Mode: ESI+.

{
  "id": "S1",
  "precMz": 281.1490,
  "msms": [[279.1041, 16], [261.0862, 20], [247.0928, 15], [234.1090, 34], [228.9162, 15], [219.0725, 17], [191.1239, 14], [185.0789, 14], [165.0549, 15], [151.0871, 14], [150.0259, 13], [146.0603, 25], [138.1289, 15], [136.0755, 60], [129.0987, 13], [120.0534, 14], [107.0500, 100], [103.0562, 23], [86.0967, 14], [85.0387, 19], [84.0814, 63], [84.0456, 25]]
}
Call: Ion C14H21N2O4+, likely [M+H]+ of C14H20N2O4; structure open. A better scan would help confirm this. Retention 1.3 min.

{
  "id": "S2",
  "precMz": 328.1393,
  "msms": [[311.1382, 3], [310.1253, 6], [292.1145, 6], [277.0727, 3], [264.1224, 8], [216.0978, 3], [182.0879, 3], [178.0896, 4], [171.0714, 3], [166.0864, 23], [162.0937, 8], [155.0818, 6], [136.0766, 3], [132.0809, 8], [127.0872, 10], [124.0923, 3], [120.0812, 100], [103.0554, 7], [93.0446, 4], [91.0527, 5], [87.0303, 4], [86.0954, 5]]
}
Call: Mass differences fit C6H10O5 to 166.0864. Ion C15H22NO7+, likely [M+H]+ of C15H21NO7; structure open. Class: Carboxylic acids and derivatives. Retention 1.1 min.

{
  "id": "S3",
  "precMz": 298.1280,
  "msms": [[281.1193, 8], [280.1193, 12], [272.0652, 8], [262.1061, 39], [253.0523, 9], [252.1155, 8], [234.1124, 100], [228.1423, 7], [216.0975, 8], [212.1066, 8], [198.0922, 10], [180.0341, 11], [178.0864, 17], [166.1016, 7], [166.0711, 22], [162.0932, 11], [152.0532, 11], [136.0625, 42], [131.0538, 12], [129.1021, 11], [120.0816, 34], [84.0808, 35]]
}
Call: Mass differences fit 2 H2O to 262.1061, CH2O2 + H2O to 234.1124. Ion formula probably C14H20NO6+. Retention 1.2 min.

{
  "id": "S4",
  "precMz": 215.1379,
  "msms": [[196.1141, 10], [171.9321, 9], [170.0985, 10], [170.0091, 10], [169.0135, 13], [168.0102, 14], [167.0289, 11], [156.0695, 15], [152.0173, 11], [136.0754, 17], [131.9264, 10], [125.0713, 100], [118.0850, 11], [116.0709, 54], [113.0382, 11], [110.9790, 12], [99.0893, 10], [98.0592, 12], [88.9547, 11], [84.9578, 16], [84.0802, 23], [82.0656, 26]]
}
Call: Ion C10H19N2O3+, likely [M+H]+ of C10H18N2O3; structure open. Class: Carboxylic acids and derivatives. A better scan would help confirm this. Retention 1.0 min.
Possible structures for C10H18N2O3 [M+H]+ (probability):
  Valylproline, CC(C)C(N)C(=O)N1CCCC1C(=O)O, p=20%
  not listed, p=80%

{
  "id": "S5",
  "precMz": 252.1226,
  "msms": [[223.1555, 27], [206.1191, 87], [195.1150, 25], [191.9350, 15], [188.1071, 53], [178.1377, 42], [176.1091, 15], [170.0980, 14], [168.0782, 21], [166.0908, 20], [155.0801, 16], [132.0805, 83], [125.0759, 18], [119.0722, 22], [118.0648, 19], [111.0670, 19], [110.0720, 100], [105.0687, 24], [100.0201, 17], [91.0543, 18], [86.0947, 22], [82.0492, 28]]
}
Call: Mass differences fit CH2O2 + H2O to 188.1071. Fragment formulas: 188.1071 C12H14NO+, 132.0805 C9H10N+, 118.0648 C8H8N+, 91.0543 C7H7+. Ion C13H18NO4+, likely [M+H]+ of C13H17NO4; structure open. Retention 1.3 min.

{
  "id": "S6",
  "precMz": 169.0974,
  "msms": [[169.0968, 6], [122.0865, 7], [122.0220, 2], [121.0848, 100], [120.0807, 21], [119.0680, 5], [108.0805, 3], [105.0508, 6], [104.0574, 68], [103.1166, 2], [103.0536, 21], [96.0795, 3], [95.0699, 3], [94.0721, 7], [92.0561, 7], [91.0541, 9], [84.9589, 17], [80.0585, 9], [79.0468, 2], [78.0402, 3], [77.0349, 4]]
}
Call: Ion formula probably C8H13N2O2+. Much of the strong signal is not assigned to this ion. Retention 1.2 min.

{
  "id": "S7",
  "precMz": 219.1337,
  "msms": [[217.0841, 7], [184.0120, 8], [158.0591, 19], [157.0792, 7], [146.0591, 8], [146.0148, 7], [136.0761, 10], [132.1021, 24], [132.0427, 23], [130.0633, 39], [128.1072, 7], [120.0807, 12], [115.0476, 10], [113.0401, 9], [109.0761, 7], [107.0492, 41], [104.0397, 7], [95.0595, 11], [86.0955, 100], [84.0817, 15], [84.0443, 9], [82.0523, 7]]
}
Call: Ion C9H19N2O4+, likely [M+H]+ of C9H18N2O4; structure open. Class: Carboxylic acids and derivatives. A better scan would help confirm this. Retention 1.2 min.

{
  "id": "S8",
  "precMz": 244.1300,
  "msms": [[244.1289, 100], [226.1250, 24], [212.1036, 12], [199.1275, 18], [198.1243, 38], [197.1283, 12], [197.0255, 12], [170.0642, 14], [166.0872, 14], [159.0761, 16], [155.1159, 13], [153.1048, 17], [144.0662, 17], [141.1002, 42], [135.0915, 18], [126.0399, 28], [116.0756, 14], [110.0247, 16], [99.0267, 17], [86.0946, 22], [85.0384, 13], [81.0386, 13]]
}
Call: Mass differences fit CH4O to 212.1036, CH2O2 to 198.1243. Ion formula C10H18N3O4+; adduct and structure open. A better scan would help confirm this. Retention 1.1 min.

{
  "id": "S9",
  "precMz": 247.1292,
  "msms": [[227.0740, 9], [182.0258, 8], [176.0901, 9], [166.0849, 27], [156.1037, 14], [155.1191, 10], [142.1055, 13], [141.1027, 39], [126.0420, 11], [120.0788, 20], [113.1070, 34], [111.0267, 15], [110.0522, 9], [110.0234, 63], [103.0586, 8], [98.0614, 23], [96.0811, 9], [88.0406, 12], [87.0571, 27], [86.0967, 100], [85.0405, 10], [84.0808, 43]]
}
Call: Main product ions: 110.0234 C5H4NO2+, 86.0967 C5H12N+, 84.0808 C5H10N+. Ion formula probably C10H19N2O5+. Class: Carboxylic acids and derivatives. Retention 1.2 min.

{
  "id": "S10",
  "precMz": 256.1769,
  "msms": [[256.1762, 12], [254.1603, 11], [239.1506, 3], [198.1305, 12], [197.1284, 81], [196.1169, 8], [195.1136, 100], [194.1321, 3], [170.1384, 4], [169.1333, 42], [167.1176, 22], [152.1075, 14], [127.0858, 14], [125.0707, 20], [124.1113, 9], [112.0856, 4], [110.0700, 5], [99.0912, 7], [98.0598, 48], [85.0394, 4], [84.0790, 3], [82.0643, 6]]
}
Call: Peaks explained: 197.1284 C10H17N2O2+, 195.1136 C10H15N2O2+, 169.1333 C9H17N2O+, 98.0598 C5H8NO+. Ion formula probably C11H22N5O2+. Class: Carboxylic acids and derivatives. Retention 1.0 min.
Possible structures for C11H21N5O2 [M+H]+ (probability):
  CC(C)C1NC(=O)C(CCCNC(=N)N)NC1=O (in silico), p=16%
  not listed, p=84%

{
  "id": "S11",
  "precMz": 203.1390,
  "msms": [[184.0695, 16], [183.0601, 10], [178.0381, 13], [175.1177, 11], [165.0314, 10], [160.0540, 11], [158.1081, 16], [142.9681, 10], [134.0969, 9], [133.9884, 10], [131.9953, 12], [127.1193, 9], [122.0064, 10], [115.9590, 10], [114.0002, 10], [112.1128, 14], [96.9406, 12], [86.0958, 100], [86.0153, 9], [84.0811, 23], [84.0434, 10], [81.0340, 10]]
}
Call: Ion C9H19N2O3+, likely [M+H]+ of C9H18N2O3; structure open. Class: Carboxylic acids and derivatives. Retention 1.1 min.

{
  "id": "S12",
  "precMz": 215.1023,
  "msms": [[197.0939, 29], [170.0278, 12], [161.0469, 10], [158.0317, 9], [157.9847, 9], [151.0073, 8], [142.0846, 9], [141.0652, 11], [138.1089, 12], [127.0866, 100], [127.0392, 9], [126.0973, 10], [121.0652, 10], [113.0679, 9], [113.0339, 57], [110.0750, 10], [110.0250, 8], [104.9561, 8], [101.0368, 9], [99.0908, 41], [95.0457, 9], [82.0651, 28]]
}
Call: Ion formula probably C9H15N2O4+. Retention 1.3 min.

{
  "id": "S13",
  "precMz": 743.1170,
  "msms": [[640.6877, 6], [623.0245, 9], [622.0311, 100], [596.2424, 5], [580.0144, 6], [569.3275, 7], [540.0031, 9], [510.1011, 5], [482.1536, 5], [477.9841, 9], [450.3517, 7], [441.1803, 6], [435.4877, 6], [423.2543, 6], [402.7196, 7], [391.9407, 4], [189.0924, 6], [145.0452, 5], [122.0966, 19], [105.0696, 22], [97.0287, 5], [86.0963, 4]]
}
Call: Fragments with one fitting formula: 122.0966 C8H12N+, 105.0696 C8H9+. Retention 1.4 min.

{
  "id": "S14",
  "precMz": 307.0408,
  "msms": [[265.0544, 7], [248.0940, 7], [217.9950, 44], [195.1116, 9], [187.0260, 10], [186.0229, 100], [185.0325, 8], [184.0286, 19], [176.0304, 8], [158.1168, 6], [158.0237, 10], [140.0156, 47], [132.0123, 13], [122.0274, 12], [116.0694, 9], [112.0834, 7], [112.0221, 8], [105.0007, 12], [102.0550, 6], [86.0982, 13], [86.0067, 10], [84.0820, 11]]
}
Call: Ion formula probably C10H15N2O5S2+. A better scan would help confirm this. Retention 1.4 min.

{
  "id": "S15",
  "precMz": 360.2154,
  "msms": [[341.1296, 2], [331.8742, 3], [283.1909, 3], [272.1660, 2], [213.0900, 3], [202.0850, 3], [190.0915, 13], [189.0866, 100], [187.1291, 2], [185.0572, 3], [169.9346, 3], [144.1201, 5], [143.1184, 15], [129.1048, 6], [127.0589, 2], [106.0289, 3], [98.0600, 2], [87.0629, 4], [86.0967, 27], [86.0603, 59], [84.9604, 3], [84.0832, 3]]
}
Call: Ion C16H30N3O6+, likely [M+H]+ of C16H29N3O6; structure open. A better scan would help confirm this. Retention 1.4 min.
Possible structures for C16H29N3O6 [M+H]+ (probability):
  Ile-Val-Glu, CCC(C)C(N)C(=O)NC(C(=O)NC(CCC(=O)O)C(=O)O)C(C)C, p=17%
  Leu-Val-Glu, CC(C)CC(N)C(=O)NC(C(=O)NC(CCC(=O)O)C(=O)O)C(C)C, p=11%
  Val-Ile-Glu, CCC(C)C(NC(=O)C(N)C(C)C)C(=O)NC(CCC(=O)O)C(=O)O, p=8%
  Val-Leu-Glu, CC(C)CC(NC(=O)C(N)C(C)C)C(=O)NC(CCC(=O)O)C(=O)O, p=4%
  not listed, p=60%

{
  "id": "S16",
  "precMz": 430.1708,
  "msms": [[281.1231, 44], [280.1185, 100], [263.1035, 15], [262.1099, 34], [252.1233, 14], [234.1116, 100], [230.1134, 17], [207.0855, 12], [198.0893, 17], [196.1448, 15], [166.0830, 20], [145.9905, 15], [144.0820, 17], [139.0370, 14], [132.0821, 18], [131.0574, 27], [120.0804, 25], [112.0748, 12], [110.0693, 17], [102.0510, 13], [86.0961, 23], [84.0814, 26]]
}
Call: Ion C19H28NO10+, likely [M+H]+ of C19H27NO10; structure open. A better scan would help confirm this. Retention 1.3 min.

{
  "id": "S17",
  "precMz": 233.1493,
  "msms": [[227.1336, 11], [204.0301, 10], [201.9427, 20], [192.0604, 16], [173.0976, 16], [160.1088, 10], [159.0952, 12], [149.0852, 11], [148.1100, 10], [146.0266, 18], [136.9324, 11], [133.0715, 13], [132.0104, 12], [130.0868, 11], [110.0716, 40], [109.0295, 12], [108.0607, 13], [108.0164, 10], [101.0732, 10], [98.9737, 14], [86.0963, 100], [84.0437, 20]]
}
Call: Ion C10H21N2O4+, likely [M+H]+ of C10H20N2O4; structure open. Retention 1.1 min.

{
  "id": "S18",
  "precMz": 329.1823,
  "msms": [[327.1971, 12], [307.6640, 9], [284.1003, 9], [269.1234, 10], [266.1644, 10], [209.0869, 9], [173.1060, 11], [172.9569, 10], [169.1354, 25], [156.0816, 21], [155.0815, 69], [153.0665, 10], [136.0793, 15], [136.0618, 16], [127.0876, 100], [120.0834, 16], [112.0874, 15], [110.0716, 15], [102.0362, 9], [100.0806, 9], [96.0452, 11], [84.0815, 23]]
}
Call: Ion formula probably C14H25N4O5+. A better scan would help confirm this. Retention 1.0 min.

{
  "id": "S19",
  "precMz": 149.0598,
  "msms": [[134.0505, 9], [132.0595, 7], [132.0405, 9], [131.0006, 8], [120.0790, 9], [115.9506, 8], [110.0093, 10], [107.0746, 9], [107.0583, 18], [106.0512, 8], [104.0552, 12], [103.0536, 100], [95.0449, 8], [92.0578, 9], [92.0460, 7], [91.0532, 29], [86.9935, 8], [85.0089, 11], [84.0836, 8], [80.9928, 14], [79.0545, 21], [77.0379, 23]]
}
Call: Mass differences fit CH2O2 to 103.0536. Fragment formulas: 103.0536 C8H7+, 79.0545 C6H7+, 77.0379 C6H5+. Ion C9H9O2+, likely [M+H]+ of C9H8O2; structure open. Retention 1.0 min.
Possible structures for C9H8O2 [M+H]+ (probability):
  3-Isochromanone, O=C1Cc2ccccc2CO1, p=10%
  5,6-bis(ethenyl)pyran-2-one, C=Cc1ccc(=O)oc1C=C, p=4%
  3,4-dihydroisocoumarin, O=C1OCCc2ccccc21, p=4%
  not listed, p=82%

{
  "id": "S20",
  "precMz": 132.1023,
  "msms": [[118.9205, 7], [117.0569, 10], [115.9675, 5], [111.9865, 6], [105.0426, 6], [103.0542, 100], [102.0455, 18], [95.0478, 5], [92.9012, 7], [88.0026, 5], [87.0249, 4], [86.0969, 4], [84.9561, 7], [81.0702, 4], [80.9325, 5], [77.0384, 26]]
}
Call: Ion formula probably C6H14NO2+. Much of the strong signal is not assigned to this ion. Retention 1.1 min.

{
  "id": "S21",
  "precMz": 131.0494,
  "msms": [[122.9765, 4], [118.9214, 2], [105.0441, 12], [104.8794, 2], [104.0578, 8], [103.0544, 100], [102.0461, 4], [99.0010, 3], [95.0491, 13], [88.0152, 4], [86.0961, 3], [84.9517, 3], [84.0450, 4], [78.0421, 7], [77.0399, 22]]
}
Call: Mass differences fit CO to 103.0544. Ion formula C9H7O+; adduct and structure open. A better scan would help confirm this. Retention 1.1 min.

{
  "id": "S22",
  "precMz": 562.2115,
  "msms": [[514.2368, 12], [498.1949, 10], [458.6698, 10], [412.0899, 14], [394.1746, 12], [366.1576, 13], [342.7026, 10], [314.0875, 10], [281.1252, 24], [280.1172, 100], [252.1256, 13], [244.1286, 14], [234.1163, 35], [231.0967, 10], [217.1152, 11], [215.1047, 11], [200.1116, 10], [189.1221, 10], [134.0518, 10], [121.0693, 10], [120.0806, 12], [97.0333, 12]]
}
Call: Mass differences fit CH2O2 + H2O to 498.1949. Ion formula probably C24H36NO14+. A better scan would help confirm this. Retention 1.3 min.

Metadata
Mass spectrometer: maXis
Study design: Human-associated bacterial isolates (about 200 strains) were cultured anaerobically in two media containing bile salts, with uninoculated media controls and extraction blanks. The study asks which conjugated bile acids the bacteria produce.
This injection: time: 72 h anaerobic incubation; method: polar C18 reverse phase, positive ESI, maXis Q-ToF; medium: fecal culture medium with bile salts; run type: medium control; strain: Bacteroides fragilis CL07T00C01; extract: methanol
Project: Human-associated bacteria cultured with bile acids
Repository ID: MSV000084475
